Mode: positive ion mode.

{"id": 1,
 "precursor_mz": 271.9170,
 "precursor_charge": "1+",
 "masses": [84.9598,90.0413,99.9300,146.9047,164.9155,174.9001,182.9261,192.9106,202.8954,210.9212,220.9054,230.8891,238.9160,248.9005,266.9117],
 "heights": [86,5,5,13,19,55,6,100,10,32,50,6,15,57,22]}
Reads as inorganic or metal-containing ion. Retention 34 s.

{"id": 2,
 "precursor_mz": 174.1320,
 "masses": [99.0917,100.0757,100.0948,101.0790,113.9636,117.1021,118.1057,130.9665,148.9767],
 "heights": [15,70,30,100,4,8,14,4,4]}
Composition C8H17N2O2+; not identified further. What was isolated is the M+1 isotope of that ion. Retention 46 s.

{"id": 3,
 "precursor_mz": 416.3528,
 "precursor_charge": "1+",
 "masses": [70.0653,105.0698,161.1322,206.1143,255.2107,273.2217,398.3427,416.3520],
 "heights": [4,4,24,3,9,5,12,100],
 "ion": ["C4H8N+","C8H9+","C12H17+","","C19H27+ (C8H19NO2 lost)","C19H29O+ (C8H17NO lost)","C27H44NO+ (H2O lost)","precursor"]}
[M+H]+ of C27H45NO2; probably Tomatidine, CC1CCC2(NC1)OC1CC3C4CCC5CC(O)CCC5(C)C4CCC3(C)C1C2C or a near isomer. Class: Steroids and steroid derivatives. Retention 170 s.
Possible structures for C27H45NO2 [M+H]+ (probability): Tomatidine, CC1CCC2(NC1)OC1CC3C4CCC5CC(O)CCC5(C)C4CCC3(C)C1C2C: 0.45; other: 0.55

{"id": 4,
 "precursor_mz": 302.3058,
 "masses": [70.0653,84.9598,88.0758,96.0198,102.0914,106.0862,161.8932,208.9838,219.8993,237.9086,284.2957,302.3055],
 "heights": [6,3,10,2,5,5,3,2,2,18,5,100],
 "ion": ["C4H8N+","","C4H10NO+","","C5H12NO+","C4H12NO2+ (C14H28 lost)","","","","","C18H38NO+ (H2O lost)","precursor"]}
Likely formula C18H39NO2 ([M+H]+, ion C18H40NO2+). Retention 326 s.
Possible structures (probability): 2,2'-(Tetradecylimino)diethanol, CCCCCCCCCCCCCCN(CCO)CCO as [M+H]+: 0.22; stearic acid, CCCCCCCCCCCCCCCCCC(=O)O as [M+NH4]+: 0.11; other: 0.67

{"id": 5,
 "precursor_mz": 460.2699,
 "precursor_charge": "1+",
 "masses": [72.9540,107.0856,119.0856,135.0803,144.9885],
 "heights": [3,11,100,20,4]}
Ranked ion formulas (unconfirmed): C26H38NO6+ 0.80. If C26H38NO6+: fragment formulas: 135.0803 C9H11O+, 119.0856 C9H11+, 107.0856 C8H11+. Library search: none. Retention 365 s.

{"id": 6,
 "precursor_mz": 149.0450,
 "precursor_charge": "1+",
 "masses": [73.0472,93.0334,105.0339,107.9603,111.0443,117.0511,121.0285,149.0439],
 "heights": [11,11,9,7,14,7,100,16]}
Fragments with one fitting formula: 111.0443 C6H7O2+. No confident formula. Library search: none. Retention 503 s.

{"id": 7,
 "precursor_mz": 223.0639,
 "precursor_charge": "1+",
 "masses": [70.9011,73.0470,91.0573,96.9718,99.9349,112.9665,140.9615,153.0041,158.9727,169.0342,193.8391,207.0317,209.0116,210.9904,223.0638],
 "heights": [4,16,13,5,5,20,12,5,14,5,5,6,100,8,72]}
Reads as metal adduct ion. Retention 612 s.

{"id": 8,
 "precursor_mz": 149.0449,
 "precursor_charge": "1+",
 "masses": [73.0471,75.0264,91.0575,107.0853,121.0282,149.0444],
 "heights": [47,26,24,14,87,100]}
Tentative composition C5H9O5+. Retention 614 s.

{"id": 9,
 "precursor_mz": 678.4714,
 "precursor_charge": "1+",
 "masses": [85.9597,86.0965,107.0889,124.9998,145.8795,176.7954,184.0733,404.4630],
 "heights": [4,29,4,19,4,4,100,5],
 "ion": ["","C5H12N+","","C2H6O4P+","","","C5H15NO4P+",""]}
Likely formula C35H68NO9P ([M+H]+, ion C35H69NO9P+). Class: Glycerophospholipids. Retention 689 s.

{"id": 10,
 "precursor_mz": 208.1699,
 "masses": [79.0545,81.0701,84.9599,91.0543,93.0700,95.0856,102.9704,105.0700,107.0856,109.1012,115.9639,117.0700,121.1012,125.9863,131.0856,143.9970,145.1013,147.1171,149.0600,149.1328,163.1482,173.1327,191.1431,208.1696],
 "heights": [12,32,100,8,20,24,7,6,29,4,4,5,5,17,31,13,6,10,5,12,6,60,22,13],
 "ion": ["C6H7+ (C7H15NO lost)","C6H9+ (C7H13NO lost)","","C7H7+ (C6H15NO lost)","C7H9+ (C6H13NO lost)","C7H11+ (C6H11NO lost)","","C8H9+ (C5H13NO lost)","C8H11+ (C5H11NO lost)","C8H13+ (C5H9NO lost)","","","C9H13+ (C4H9NO lost)","","C10H11+ (C3H11NO lost)","","C11H13+ (C2H9NO lost)","C11H15+ (C2H7NO lost)","","C11H17+ (C2H5NO lost)","C12H19+ (CH3NO lost)","C13H17+ (H2O + NH3 lost)","C13H19O+ (NH3 lost)","precursor"]}
Tentative composition C13H22NO+. Retention 712 s.

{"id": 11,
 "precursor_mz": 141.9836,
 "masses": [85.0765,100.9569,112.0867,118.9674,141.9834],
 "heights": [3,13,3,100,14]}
Reads as inorganic or metal-containing ion. Retention 782 s.

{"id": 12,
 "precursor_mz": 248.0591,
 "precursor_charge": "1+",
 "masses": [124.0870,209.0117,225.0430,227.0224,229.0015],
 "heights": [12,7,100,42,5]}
Reads as siloxane background ion. Retention 801 s.

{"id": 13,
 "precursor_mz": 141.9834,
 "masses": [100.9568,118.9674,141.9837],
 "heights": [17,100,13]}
Reads as inorganic or metal-containing ion. Retention 851 s.

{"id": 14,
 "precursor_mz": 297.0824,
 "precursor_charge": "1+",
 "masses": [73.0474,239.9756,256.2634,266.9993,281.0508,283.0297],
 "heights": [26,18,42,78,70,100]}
Probably not a sample metabolite as such: iron adduct ion, FeC10H25O4S+. Retention 872 s.

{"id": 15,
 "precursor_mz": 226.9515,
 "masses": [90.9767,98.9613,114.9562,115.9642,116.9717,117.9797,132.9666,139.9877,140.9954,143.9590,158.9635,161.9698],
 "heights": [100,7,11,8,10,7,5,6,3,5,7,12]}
Reads as inorganic or metal-containing ion. Retention 872 s.

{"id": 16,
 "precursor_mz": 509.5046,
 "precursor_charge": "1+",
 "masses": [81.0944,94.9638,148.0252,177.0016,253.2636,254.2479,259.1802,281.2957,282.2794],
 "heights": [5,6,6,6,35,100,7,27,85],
 "ion": ["","","","","C16H33N2+","C16H32NO+","","C18H37N2+","C18H36NO+"]}
Tentatively N-[2-(tetradecanoylamino)ethyl]hexadecanamide, CCCCCCCCCCCCCCCC(=O)NCCNC(=O)CCCCCCCCCCCCC or a related isomer (C32H64N2O2, [M+H]+). Class: Fatty Acyls. Retention 1010 s.
Possible structures for C32H64N2O2 [M+H]+ (probability): N-[2-(tetradecanoylamino)ethyl]hexadecanamide, CCCCCCCCCCCCCCCC(=O)NCCNC(=O)CCCCCCCCCCCCC: 0.49; other: 0.51

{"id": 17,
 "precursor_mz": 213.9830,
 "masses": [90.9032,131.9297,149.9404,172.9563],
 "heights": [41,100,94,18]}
Reads as inorganic or metal-containing ion. Retention 1016 s.

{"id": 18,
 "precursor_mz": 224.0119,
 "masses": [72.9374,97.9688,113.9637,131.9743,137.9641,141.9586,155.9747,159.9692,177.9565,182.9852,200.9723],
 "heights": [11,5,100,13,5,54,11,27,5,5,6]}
Reads as inorganic or metal-containing ion. Retention 1019 s.

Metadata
MS platform: Q Exactive
Study design: Benchmark dataset of mixtures of four extracts (human serum reference material, two human fecal samples, tomato seedling) combined at defined ratios. Runs were acquired on a Q Exactive under three chromatographic conditions to test ordination methods on gradients of sample proportions.
Sample: method: C18-polar chromatography, positive mode, Q Exactive; run type: blank
Data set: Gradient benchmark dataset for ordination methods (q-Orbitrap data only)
